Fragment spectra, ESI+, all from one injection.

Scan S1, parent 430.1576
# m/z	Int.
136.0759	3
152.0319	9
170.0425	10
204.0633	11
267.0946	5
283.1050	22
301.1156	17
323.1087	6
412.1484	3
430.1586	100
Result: [M+Na]+ of C19H25N3O7; probably Tyr-Pro-Glu, NC(Cc1ccc(O)cc1)C(=O)N1CCCC1C(=O)NC(CCC(=O)O)C(=O)O or a near isomer. Observed at 53 s.
Structure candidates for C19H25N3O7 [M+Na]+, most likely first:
- Tyr-Pro-Glu, NC(Cc1ccc(O)cc1)C(=O)N1CCCC1C(=O)NC(CCC(=O)O)C(=O)O (0.74)
- something else (0.26)
Peak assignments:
- 430.1586: C19H25N3NaO7+ (precursor)
- 412.1484: C19H23N3NaO6+ loss of H2O
- 301.1156: C14H18N2NaO4+
- 283.1050: C14H16N2NaO3+
- 267.0946: C10H16N2NaO5+
- 204.0633: C9H11NNaO3+
- 170.0425: C5H9NNaO4+
- 152.0319: C5H7NNaO3+
- 136.0759: C8H10NO+

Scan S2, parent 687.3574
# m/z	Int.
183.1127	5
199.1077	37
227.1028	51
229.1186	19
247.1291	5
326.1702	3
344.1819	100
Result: Ion formula probably C30H51N6O12+. Observed at 48 s.
Peak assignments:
- 344.1819: C15H26N3O6+
- 229.1186: C10H17N2O4+
- 227.1028: C10H15N2O4+
- 199.1077: C9H15N2O3+
- 183.1127: C9H15N2O2+

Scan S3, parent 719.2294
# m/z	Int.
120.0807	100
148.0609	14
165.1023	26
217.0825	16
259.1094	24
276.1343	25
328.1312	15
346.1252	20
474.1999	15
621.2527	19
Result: Tentatively NC(=O)CCC(NC(=O)C(N)Cc1ccccc1)C(=O)NC(COP(=O)(O)O)C(=O)NC(CCC(=O)O)C(=O)NC(CCC(=O)O)C(=O)O or a related isomer (C27H39N6O15P, [M+H]+). Observed at 43 s.
Structure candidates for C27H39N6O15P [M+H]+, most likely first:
- NC(=O)CCC(NC(=O)C(N)Cc1ccccc1)C(=O)NC(COP(=O)(O)O)C(=O)NC(CCC(=O)O)C(=O)NC(CCC(=O)O)C(=O)O (0.26)
- something else (0.74)
Peak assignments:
- 621.2527: C27H37N6O11+ loss of H3PO4
- 276.1343: C14H18N3O3+
- 259.1094: C12H20O4P+
- 165.1023: C9H13N2O+
- 120.0807: C8H10N+

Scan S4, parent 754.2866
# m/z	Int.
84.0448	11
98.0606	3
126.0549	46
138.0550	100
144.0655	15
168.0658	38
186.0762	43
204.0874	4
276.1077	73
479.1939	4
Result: Tentatively CC(=O)NC1C(OC2C(CO)OC(O)C(NC(C)=O)C2OC(C)C(=O)O)OC(CO)C(OC2OC(CO)C(O)C(OC(C)C(=O)O)C2NC(C)=O)C1O or a related isomer (C30H49N3O20, [M+H-H2O]+). Likely class: Organooxygen compounds. Observed at 65 s.
Structure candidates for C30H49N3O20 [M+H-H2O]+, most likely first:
- CC(=O)NC1C(OC2C(CO)OC(O)C(NC(C)=O)C2OC(C)C(=O)O)OC(CO)C(OC2OC(CO)C(O)C(OC(C)C(=O)O)C2NC(C)=O)C1O (0.23)
- something else (0.77)
Peak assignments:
- 276.1077: C11H18NO7+
- 204.0874: C8H14NO5+
- 186.0762: C8H12NO4+
- 168.0658: C8H10NO3+
- 144.0655: C6H10NO3+
- 138.0550: C7H8NO2+
- 126.0549: C6H8NO2+
- 84.0448: C4H6NO+

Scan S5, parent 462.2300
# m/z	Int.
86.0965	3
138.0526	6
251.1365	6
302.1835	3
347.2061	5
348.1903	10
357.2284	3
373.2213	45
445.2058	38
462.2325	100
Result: Ion formula probably C20H33N5NaO6+. This ion alone may not settle the call. Observed at 59 s.
Peak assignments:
- 462.2325: C20H33N5NaO6+ (precursor)
- 445.2058: C20H30N4NaO6+ loss of NH3
- 373.2213: C18H30N4NaO3+ loss of C2H3NO3
- 347.2061: C16H28N4NaO3+
- 251.1365: C11H20N2NaO3+
- 138.0526: C5H9NNaO2+
- 86.0965: C5H12N+

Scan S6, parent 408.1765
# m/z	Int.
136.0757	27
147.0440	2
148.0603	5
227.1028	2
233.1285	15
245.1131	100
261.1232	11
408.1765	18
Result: [M+H]+ of C19H25N3O7; probably Tyr-Pro-Glu, NC(Cc1ccc(O)cc1)C(=O)N1CCCC1C(=O)NC(CCC(=O)O)C(=O)O or a near isomer. Likely class: Polypeptides. Observed at 53 s.
Structure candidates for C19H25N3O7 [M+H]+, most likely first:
- Tyr-Pro-Glu, NC(Cc1ccc(O)cc1)C(=O)N1CCCC1C(=O)NC(CCC(=O)O)C(=O)O (0.77)
- something else (0.23)
Peak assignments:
- 408.1765: C19H26N3O7+ (precursor)
- 261.1232: C14H17N2O3+
- 245.1131: C10H17N2O5+
- 233.1285: C13H17N2O2+
- 148.0603: C5H10NO4+
- 136.0757: C8H10NO+

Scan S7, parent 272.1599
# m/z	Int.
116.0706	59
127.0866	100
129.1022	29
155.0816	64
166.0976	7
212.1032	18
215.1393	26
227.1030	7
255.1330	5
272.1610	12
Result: [M+H]+ of C12H21N3O4; probably Gly-Pro-Val, CC(C)C(NC(=O)C1CCCN1C(=O)CN)C(=O)O or a near isomer. Likely class: Polypeptides. Observed at 42 s.
Structure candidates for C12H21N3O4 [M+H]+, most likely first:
- Gly-Pro-Val, CC(C)C(NC(=O)C1CCCN1C(=O)CN)C(=O)O (0.72)
- something else (0.28)
Peak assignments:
- 272.1610: C12H22N3O4+ (precursor)
- 255.1330: C12H19N2O4+ loss of NH3
- 227.1030: C10H15N2O4+ loss of C2H7N
- 215.1393: C10H19N2O3+ loss of C2H3NO
- 212.1032: C9H14N3O3+ loss of C3H8O
- 166.0976: C8H12N3O+
- 155.0816: C7H11N2O2+
- 129.1022: C6H13N2O+
- 127.0866: C6H11N2O+
- 116.0706: C5H10NO2+

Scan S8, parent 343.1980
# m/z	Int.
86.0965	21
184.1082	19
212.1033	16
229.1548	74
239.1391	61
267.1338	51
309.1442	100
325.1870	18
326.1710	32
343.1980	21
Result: Ion formula probably C15H27N4O5+. Observed at 68 s.
Peak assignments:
- 343.1980: C15H27N4O5+ (precursor)
- 326.1710: C15H24N3O5+ loss of NH3
- 325.1870: C15H25N4O4+ loss of H2O
- 267.1338: C13H19N2O4+ loss of C2H8N2O
- 239.1391: C12H19N2O3+
- 229.1548: C11H21N2O3+
- 212.1033: C9H14N3O3+
- 184.1082: C8H14N3O2+
- 86.0965: C5H12N+

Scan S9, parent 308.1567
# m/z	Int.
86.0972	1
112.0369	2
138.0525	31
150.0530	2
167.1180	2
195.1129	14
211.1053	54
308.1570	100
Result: Likely formula C13H23N3O4 ([M+Na]+, ion C13H23N3NaO4+). Observed at 40 s.
Structure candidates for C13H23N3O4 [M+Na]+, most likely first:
- Ala-Val-Pro, CC(N)C(=O)NC(C(=O)N1CCCC1C(=O)O)C(C)C (0.49)
- something else (0.51)
Peak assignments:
- 308.1570: C13H23N3NaO4+ (precursor)
- 211.1053: C8H16N2NaO3+ loss of C5H7NO
- 195.1129: C10H15N2O2+
- 167.1180: C9H15N2O+
- 138.0525: C5H9NNaO2+
- 112.0369: C3H7NNaO2+

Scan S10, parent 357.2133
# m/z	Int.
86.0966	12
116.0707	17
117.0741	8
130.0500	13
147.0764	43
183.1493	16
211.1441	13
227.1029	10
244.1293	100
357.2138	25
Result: Tentatively Ile-Pro-Gln, CCC(C)C(N)C(=O)N1CCCC1C(=O)NC(CCC(N)=O)C(=O)O or a related isomer (C16H28N4O5, [M+H]+). Observed at 50 s.
Structure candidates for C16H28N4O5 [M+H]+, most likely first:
- Ile-Pro-Gln, CCC(C)C(N)C(=O)N1CCCC1C(=O)NC(CCC(N)=O)C(=O)O (0.12)
- Leu-Pro-Gln, CC(C)CC(N)C(=O)N1CCCC1C(=O)NC(CCC(N)=O)C(=O)O (0.12)
- something else (0.76)
Peak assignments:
- 357.2138: C16H29N4O5+ (precursor)
- 244.1293: C10H18N3O4+
- 227.1029: C10H15N2O4+
- 211.1441: C11H19N2O2+
- 183.1493: C10H19N2O+
- 147.0764: C5H11N2O3+
- 130.0500: C5H8NO3+
- 116.0707: C5H10NO2+
- 86.0966: C5H12N+

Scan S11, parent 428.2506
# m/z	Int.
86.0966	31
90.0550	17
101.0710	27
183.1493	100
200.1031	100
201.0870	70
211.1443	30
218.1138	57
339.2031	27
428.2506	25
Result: Tentatively CC(C)CC(NC(=O)C1CCCN1)C(=O)NC(CCC(N)=O)C(=O)NC(C)C(=O)O or a related isomer (C19H33N5O6, [M+H]+). Likely class: Polypeptides. Observed at 60 s.
Structure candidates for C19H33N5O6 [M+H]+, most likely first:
- CC(C)CC(NC(=O)C1CCCN1)C(=O)NC(CCC(N)=O)C(=O)NC(C)C(=O)O (0.32)
- CCC(C)C(NC(=O)C1CCCN1)C(=O)NC(CCC(N)=O)C(=O)NC(C)C(=O)O (0.25)
- something else (0.43)
Peak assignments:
- 428.2506: C19H34N5O6+ (precursor)
- 339.2031: C16H27N4O4+ loss of C3H7NO2
- 218.1138: C8H16N3O4+
- 211.1443: C11H19N2O2+
- 201.0870: C8H13N2O4+
- 200.1031: C8H14N3O3+
- 183.1493: C10H19N2O+
- 101.0710: C4H9N2O+
- 90.0550: C3H8NO2+
- 86.0966: C5H12N+

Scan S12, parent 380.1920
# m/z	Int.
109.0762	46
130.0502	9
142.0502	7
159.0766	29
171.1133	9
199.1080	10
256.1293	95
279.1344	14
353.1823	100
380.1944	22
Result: Ion formula probably C17H26N5O5+. This scan alone may not settle the call. Observed at 58 s.
Peak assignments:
- 380.1944: C17H26N5O5+ (precursor)
- 353.1823: C16H25N4O5+ loss of HCN
- 279.1344: C14H19N2O4+
- 256.1293: C11H18N3O4+
- 199.1080: C9H15N2O3+
- 171.1133: C8H15N2O2+
- 159.0766: C6H11N2O3+
- 142.0502: C6H8NO3+
- 130.0502: C5H8NO3+
- 109.0762: C6H9N2+

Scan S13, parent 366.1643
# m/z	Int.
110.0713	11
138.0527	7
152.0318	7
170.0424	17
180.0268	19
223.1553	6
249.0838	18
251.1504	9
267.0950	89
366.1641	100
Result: Likely formula C15H25N3O6 ([M+Na]+, ion C15H25N3NaO6+). Observed at 47 s.
Structure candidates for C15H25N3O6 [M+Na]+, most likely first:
- Pro-Glu-Val, CC(C)C(NC(=O)C(CCC(=O)O)NC(=O)C1CCCN1)C(=O)O (0.49)
- something else (0.51)
Peak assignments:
- 366.1641: C15H25N3NaO6+ (precursor)
- 267.0950: C10H16N2NaO5+ loss of C5H9NO
- 249.0838: C10H14N2NaO4+
- 180.0268: C6H7NNaO4+
- 170.0424: C5H9NNaO4+
- 152.0318: C5H7NNaO3+
- 138.0527: C5H9NNaO2+
- 110.0713: C5H8N3+

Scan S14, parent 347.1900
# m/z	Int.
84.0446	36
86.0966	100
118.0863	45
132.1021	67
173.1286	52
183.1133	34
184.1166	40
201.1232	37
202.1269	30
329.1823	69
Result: By mass alone: 173.1286 C8H17N2O2+, 132.1021 C6H14NO2+, 118.0863 C5H12NO2+, 86.0966 C5H12N+, 84.0446 C4H6NO+. Often a marker: 86.0966 (leucine or isoleucine immonium), 84.0446 (glutamate or glutamine fragment); isomers are possible. Formula: undetermined. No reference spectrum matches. Observed at 58 s.

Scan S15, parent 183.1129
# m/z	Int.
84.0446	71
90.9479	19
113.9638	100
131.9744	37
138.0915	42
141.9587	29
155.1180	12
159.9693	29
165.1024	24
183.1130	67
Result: Ion formula probably C9H15N2O2+. May be an in-source fragment. Observed at 61 s.

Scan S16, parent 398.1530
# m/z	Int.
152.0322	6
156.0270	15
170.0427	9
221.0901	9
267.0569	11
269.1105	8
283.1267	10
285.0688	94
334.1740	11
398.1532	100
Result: Tentatively Asp-Ile-Glu, CCC(C)C(NC(=O)C(N)CC(=O)O)C(=O)NC(CCC(=O)O)C(=O)O or a related isomer (C15H25N3O8, [M+Na]+). Likely class: Polypeptides. Observed at 63 s.
Peak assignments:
- 398.1532: C15H25N3NaO8+ (precursor)
- 285.0688: C9H14N2NaO7+
- 283.1267: C11H20N2NaO5+
- 269.1105: C10H18N2NaO5+
- 221.0901: C9H14N2NaO3+
- 170.0427: C5H9NNaO4+
- 156.0270: C4H7NNaO4+
- 152.0322: C5H7NNaO3+

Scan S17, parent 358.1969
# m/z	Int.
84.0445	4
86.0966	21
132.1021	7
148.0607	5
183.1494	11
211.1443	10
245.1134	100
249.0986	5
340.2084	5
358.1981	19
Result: Tentatively Ile-Pro-Glu, CCC(C)C(N)C(=O)N1CCCC1C(=O)NC(CCC(=O)O)C(=O)O or a related isomer (C16H27N3O6, [M+H]+). Observed at 64 s.
Structure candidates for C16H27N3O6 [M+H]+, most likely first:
- Ile-Pro-Glu, CCC(C)C(N)C(=O)N1CCCC1C(=O)NC(CCC(=O)O)C(=O)O (0.23)
- Leu-Pro-Glu, CC(C)CC(N)C(=O)N1CCCC1C(=O)NC(CCC(=O)O)C(=O)O (0.17)
- something else (0.60)
Peak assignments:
- 358.1981: C16H28N3O6+ (precursor)
- 245.1134: C10H17N2O5+
- 211.1443: C11H19N2O2+
- 183.1494: C10H19N2O+
- 148.0607: C5H10NO4+
- 132.1021: C6H14NO2+
- 86.0966: C5H12N+

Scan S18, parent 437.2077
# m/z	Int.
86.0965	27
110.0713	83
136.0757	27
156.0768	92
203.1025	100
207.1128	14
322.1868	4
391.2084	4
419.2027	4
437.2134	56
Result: By mass alone: 156.0768 C6H10N3O2+, 136.0757 C8H10NO+, 110.0713 C5H8N3+, 86.0965 C5H12N+. Often a marker: 136.0757 (tyrosine immonium), 110.0713 (histidine immonium), 86.0965 (leucine or isoleucine immonium); isomers are possible. Formula: undetermined. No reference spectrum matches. Observed at 42 s.

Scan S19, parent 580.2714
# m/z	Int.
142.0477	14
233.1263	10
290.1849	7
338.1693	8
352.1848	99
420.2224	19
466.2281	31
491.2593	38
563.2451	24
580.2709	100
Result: Likely formula C23H39N7O9 ([M+Na]+, ion C23H39N7NaO9+). Likely class: Polypeptides. Observed at 58 s.
Peak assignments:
- 580.2709: C23H39N7NaO9+ (precursor)
- 563.2451: C23H36N6NaO9+ loss of NH3
- 233.1263: C11H18N2NaO2+

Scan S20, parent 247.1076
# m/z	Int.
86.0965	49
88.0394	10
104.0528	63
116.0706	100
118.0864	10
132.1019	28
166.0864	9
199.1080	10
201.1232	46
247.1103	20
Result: The ion is C13H15N2O3+. This scan alone may not settle the call. Observed at 54 s.

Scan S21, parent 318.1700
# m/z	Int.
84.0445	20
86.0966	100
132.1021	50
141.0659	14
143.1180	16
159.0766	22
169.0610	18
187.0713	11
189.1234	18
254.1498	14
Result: By mass alone: 143.1180 C7H15N2O+, 141.0659 C6H9N2O2+, 132.1021 C6H14NO2+, 86.0966 C5H12N+, 84.0445 C4H6NO+. Often a marker: 86.0966 (leucine or isoleucine immonium), 84.0445 (glutamate or glutamine fragment); isomers are possible. Formula: undetermined. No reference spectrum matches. Observed at 67 s.

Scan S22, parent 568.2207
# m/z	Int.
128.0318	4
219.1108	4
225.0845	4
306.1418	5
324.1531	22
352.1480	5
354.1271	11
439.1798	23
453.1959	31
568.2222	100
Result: Likely formula C22H35N5O11 ([M+Na]+, ion C22H35N5NaO11+). Likely class: Polypeptides. Observed at 41 s.
Structure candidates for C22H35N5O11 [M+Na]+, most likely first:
- CC(C)C(NC(=O)C(N)CC(=O)O)C(=O)N1CCCC1C(=O)NC(CO)C(=O)NC(CCC(=O)O)C(=O)O (in silico) (0.12)
- something else (0.88)
Peak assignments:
- 568.2222: C22H35N5NaO11+ (precursor)
- 453.1959: C18H30N4NaO8+
- 439.1798: C17H28N4NaO8+
- 324.1531: C13H23N3NaO5+
- 225.0845: C8H14N2NaO4+
- 219.1108: C10H16N2NaO2+
- 128.0318: C3H7NNaO3+

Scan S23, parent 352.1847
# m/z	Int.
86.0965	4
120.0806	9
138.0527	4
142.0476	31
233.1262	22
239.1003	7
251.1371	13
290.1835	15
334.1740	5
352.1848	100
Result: Tentatively Ile-Pro-Thr, CCC(C)C(N)C(=O)N1CCCC1C(=O)NC(C(=O)O)C(C)O or a related isomer (C15H27N3O5, [M+Na]+). This ion alone may not settle the call. Observed at 58 s.
Peak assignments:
- 352.1848: C15H27N3NaO5+ (precursor)
- 334.1740: C15H25N3NaO4+ loss of H2O
- 290.1835: C14H25N3NaO2+ loss of CH2O3
- 251.1371: C11H20N2NaO3+
- 239.1003: C9H16N2NaO4+
- 233.1262: C11H18N2NaO2+
- 142.0476: C4H9NNaO3+
- 138.0527: C5H9NNaO2+
- 120.0806: C8H10N+
- 86.0965: C5H12N+

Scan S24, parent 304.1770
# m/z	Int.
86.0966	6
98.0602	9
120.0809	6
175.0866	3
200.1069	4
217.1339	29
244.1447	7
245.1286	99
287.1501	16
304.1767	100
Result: [M+H]+ of C15H21N5O2; probably N=C(N)NCCCC1NC(=O)C(Cc2ccccc2)NC1=O or a near isomer. Observed at 61 s.
Structure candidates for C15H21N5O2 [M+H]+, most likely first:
- N=C(N)NCCCC1NC(=O)C(Cc2ccccc2)NC1=O (0.75)
- something else (0.25)
Peak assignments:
- 304.1767: C15H22N5O2+ (precursor)
- 287.1501: C15H19N4O2+ loss of NH3
- 245.1286: C14H17N2O2+ loss of CH5N3
- 244.1447: C14H18N3O+ loss of CH4N2O
- 217.1339: C13H17N2O+ loss of C2H5N3O
- 200.1069: C13H14NO+
- 120.0809: C8H10N+
- 98.0602: C5H8NO+
- 86.0966: C5H12N+

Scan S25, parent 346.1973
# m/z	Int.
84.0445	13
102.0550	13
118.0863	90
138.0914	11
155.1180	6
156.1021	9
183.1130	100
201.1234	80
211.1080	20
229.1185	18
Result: Tentatively Glu-Val-Val, CC(C)C(NC(=O)C(NC(=O)C(N)CCC(=O)O)C(C)C)C(=O)O or a related isomer (C15H27N3O6, [M+H]+). Likely class: Polypeptides. Observed at 60 s.
Structure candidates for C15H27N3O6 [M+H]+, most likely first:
- Glu-Val-Val, CC(C)C(NC(=O)C(NC(=O)C(N)CCC(=O)O)C(C)C)C(=O)O (0.59)
- something else (0.41)
Peak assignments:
- 229.1185: C10H17N2O4+
- 211.1080: C10H15N2O3+
- 201.1234: C9H17N2O3+
- 183.1130: C9H15N2O2+
- 156.1021: C8H14NO2+
- 155.1180: C8H15N2O+
- 138.0914: C8H12NO+
- 118.0863: C5H12NO2+
- 102.0550: C4H8NO2+
- 84.0445: C4H6NO+

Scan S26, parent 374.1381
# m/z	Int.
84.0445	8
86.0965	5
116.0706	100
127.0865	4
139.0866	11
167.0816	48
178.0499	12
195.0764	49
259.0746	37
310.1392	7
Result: Likely formula C15H23N3O6S ([M+H]+, ion C15H24N3O6S+). Observed at 41 s.
Structure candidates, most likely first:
- CS(=O)CCC(NC(=O)C1CCC(=O)N1)C(=O)N1CCCC1C(=O)O as [M+H]+ (in silico) (0.13)
- CS(=O)CCC(NC(=O)C(N)CCC(=O)O)C(=O)N1CCCC1C(=O)O as [M+H-H2O]+ (in silico) (0.06)
- something else (0.81)
Peak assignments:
- 310.1392: C14H20N3O5+ loss of CH4OS
- 259.0746: C10H15N2O4S+
- 195.0764: C9H11N2O3+
- 178.0499: C9H8NO3+
- 167.0816: C8H11N2O2+
- 139.0866: C7H11N2O+
- 127.0865: C6H11N2O+
- 116.0706: C5H10NO2+
- 86.0965: C5H12N+
- 84.0445: C4H6NO+

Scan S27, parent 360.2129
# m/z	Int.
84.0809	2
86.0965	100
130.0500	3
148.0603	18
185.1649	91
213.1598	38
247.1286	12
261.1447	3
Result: Tentatively Ile-Val-Glu, CCC(C)C(N)C(=O)NC(C(=O)NC(CCC(=O)O)C(=O)O)C(C)C or a related isomer (C16H29N3O6, [M+H]+). Likely class: Polypeptides. Observed at 43 s.
Structure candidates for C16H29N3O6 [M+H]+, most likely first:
- Leu-Val-Glu, CC(C)CC(N)C(=O)NC(C(=O)NC(CCC(=O)O)C(=O)O)C(C)C (0.18)
- Ile-Val-Glu, CCC(C)C(N)C(=O)NC(C(=O)NC(CCC(=O)O)C(=O)O)C(C)C (0.09)
- Val-Leu-Glu, CC(C)CC(NC(=O)C(N)C(C)C)C(=O)NC(CCC(=O)O)C(=O)O (0.04)
- something else (0.69)
Peak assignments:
- 247.1286: C10H19N2O5+
- 213.1598: C11H21N2O2+
- 185.1649: C10H21N2O+
- 148.0603: C5H10NO4+
- 86.0965: C5H12N+

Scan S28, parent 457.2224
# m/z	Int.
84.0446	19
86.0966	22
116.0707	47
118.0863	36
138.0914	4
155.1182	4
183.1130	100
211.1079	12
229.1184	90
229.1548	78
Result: By mass alone: 118.0863 C5H12NO2+, 116.0707 C5H10NO2+, 86.0966 C5H12N+, 84.0446 C4H6NO+. Often a marker: 86.0966 (leucine or isoleucine immonium), 84.0446 (glutamate or glutamine fragment); isomers are possible. Formula: undetermined. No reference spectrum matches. Observed at 60 s.

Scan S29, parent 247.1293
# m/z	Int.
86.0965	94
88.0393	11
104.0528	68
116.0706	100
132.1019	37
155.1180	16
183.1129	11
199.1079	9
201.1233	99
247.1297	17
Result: Tentatively aspartylleucine, CC(C)CC(NC(=O)C(N)CC(=O)O)C(=O)O or a related isomer (C10H18N2O5, [M+H]+). Likely class: Carboxylic acids and derivatives. This scan alone may not settle the call. Observed at 41 s.
Structure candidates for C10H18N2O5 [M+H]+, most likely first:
- aspartylleucine, CC(C)CC(NC(=O)C(N)CC(=O)O)C(=O)O (0.55)
- Asp-Ile, CCC(C)C(NC(=O)C(N)CC(=O)O)C(=O)O (0.07)
- something else (0.38)
Peak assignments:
- 247.1297: C10H19N2O5+ (precursor)
- 201.1233: C9H17N2O3+ loss of CH2O2
- 199.1079: C9H15N2O3+ loss of CH4O2
- 183.1129: C9H15N2O2+ loss of CH2O2 + H2O
- 155.1180: C8H15N2O+ loss of C2H4O4
- 132.1019: C6H14NO2+
- 116.0706: C5H10NO2+
- 88.0393: C3H6NO2+
- 86.0965: C5H12N+

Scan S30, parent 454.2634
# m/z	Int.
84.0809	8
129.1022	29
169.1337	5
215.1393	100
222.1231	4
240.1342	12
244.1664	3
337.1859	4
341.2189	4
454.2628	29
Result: By mass alone: 129.1022 C6H13N2O+, 84.0809 C5H10N+. Formula: undetermined. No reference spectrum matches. Observed at 47 s.

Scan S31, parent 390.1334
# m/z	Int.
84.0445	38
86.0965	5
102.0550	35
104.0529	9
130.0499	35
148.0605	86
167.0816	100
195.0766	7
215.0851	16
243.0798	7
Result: The ion is C15H24N3O7S+. Observed at 66 s.
Structure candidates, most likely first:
- Glu-Met-Glu, CSCCC(NC(=O)C(N)CCC(=O)O)C(=O)NC(CCC(=O)O)C(=O)O as [M+H-H2O]+ (0.24)
- CSCCC(NC(=O)C1CCC(=O)N1)C(=O)NC(CCC(=O)O)C(=O)O as [M+H]+ (in silico) (0.13)
- something else (0.63)
Peak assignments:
- 243.0798: C10H15N2O3S+
- 215.0851: C9H15N2O2S+
- 195.0766: C9H11N2O3+
- 167.0816: C8H11N2O2+
- 148.0605: C5H10NO4+
- 130.0499: C5H8NO3+
- 104.0529: C4H10NS+
- 102.0550: C4H8NO2+
- 86.0965: C5H12N+
- 84.0445: C4H6NO+

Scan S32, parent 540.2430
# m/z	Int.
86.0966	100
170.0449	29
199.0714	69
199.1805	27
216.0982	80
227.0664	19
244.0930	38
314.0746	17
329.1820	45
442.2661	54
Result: Likely formula C20H38N5O10P ([M+H]+, ion C20H39N5O10P+). Observed at 61 s.
Peak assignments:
- 442.2661: C20H36N5O6+ loss of H3PO4
- 314.0746: C8H17N3O8P+
- 244.0930: C9H14N3O5+
- 227.0664: C9H11N2O5+
- 216.0982: C8H14N3O4+
- 199.1805: C11H23N2O+
- 199.0714: C8H11N2O4+
- 170.0449: C7H8NO4+
- 86.0966: C5H12N+

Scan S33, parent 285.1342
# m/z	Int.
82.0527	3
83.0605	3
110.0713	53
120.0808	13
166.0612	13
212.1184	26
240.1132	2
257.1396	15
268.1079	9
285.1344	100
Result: [M+H]+ of C15H16N4O2; probably CYCLO(-HIS-PHE), O=C1NC(Cc2cnc[nH]2)C(=O)NC1Cc1ccccc1 or a near isomer. Likely class: Carboxylic acids and derivatives. Observed at 62 s.
Structure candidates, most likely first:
- CYCLO(-HIS-PHE), O=C1NC(Cc2cnc[nH]2)C(=O)NC1Cc1ccccc1 as [M+H]+ (0.71)
- Phe-his, NC(Cc1ccccc1)C(=O)NC(Cc1cnc[nH]1)C(=O)O as [M+H-H2O]+ (0.09)
- something else (0.20)
Peak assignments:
- 285.1344: C15H17N4O2+ (precursor)
- 268.1079: C15H14N3O2+ loss of NH3
- 257.1396: C14H17N4O+ loss of CO
- 240.1132: C14H14N3O+ loss of CH3NO
- 212.1184: C13H14N3+ loss of C2H3NO2
- 166.0612: C7H8N3O2+
- 120.0808: C8H10N+
- 110.0713: C5H8N3+
- 83.0605: C4H7N2+

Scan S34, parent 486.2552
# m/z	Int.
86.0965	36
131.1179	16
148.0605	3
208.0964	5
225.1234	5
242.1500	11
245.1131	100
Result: Ion formula probably C21H36N5O8+. Observed at 42 s.
Peak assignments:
- 245.1131: C10H17N2O5+
- 242.1500: C11H20N3O3+
- 225.1234: C11H17N2O3+
- 208.0964: C11H14NO3+
- 131.1179: C6H15N2O+
- 86.0965: C5H12N+

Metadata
The study covers: Pseudomonas, Bacillus
Instrument: Q Exactive
Medium: LB
Time: 96 hours
Data set: Pseud Bac timecourse
MassIVE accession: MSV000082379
